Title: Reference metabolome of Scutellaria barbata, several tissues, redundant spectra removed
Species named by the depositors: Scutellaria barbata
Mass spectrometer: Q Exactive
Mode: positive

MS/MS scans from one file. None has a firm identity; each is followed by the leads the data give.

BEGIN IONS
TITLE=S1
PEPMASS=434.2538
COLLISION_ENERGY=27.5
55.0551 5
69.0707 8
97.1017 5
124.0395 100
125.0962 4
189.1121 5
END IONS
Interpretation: Ion formula probably C24H36NO6+.

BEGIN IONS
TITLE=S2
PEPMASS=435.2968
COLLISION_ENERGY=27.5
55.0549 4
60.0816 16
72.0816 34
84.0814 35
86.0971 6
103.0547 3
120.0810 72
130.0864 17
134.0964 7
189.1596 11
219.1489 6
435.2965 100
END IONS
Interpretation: Likely formula C23H38N4O4 ([M+H]+, ion C23H39N4O4+).

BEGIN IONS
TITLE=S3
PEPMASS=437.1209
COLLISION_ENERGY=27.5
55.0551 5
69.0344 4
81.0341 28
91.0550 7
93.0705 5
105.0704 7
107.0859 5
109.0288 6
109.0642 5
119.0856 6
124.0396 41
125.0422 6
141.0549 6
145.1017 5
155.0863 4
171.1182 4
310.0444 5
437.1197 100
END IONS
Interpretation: Ion formula probably C22H22NaO8+.

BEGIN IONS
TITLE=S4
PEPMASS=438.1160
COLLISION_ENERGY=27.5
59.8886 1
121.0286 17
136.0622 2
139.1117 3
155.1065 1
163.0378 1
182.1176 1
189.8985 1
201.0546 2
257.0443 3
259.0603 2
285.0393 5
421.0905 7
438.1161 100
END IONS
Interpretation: Mass differences fit NH3 to 421.0905. Small ions: 155.1065 C9H15O2+, 139.1117 C9H15O+, 136.0622 C5H6N5+. Candidate ion formulas, none certain: C19H16N7O6+ (score 0.65, explains 90%).

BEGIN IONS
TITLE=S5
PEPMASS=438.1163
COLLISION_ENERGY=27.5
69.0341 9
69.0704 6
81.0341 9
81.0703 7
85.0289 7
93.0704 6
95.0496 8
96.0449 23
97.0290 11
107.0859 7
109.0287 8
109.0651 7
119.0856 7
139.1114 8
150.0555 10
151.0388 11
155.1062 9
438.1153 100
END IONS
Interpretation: Small ions: 119.0856 C9H11+, 109.0651 C7H9O+, 109.0287 C6H5O2+, 97.0290 C5H5O2+, 96.0449 C5H6NO+, 95.0496 C6H7O+, 81.0341 C5H5O+, 69.0341 C4H5O+. Candidate ion formulas, none certain: C21H21NNaO8+ (score 0.38, explains 95%); C27H20NO3S+ (score 0.29, explains 95%).

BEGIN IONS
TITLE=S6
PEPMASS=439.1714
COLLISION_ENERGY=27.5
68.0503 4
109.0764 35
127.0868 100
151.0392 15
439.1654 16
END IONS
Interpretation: Small ions: 127.0868 C6H11N2O+, 109.0764 C6H9N2+. Candidate ion formulas, none certain: C20H27N2O9+ (score 0.72, explains 79%). Top candidate: [M+H]+ of C20H26N2O9.

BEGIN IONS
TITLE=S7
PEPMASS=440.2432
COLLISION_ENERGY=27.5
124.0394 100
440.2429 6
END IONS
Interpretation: Likely formula C26H33NO5 ([M+H]+, ion C26H34NO5+).
Candidates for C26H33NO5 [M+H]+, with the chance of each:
  Scutebarbatine Z, CC1=CCCC2C(C)(CCC3=CC(=O)OC3)C(C)C(O)C(OC(=O)c3cccnc3)C12C, p=14%
  CC1=CCCC2C(C)(CCC3=CC(=O)OC3)C(C)C(OC(=O)c3cccnc3)C(O)C12C (in silico), p=5%
  C=C1CCC2C(C=C(C)C(=O)C3(O)CC(C)C(O)C3C1OC(=O)c1cccnc1)C2(C)C, p=4%
  CC1=CCCC2C1(C)C(OC(=O)c1cccnc1)CC(C)(O)C2(C)CCC1=CC(=O)OC1 (in silico), p=3%
  other, p=74%

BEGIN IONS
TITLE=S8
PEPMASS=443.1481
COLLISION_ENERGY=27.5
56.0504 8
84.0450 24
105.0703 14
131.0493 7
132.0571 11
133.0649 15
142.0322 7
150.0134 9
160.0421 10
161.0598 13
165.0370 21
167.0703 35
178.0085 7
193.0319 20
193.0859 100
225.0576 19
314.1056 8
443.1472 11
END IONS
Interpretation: Ion formula probably C19H27N2O8S+. Class: Carboxylic acids and derivatives.
Candidates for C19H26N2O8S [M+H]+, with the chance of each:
  N-gamma-glutamyl-S-sinapyl-cysteine, COc1cc(C=CCSCC(NC(=O)CCC(N)C(=O)O)C(=O)O)cc(OC)c1O, p=19%
  COc1cc(C=CCSCC(N)C(=O)NC(CCC(=O)O)C(=O)O)cc(OC)c1O (in silico), p=4%
  other, p=77%
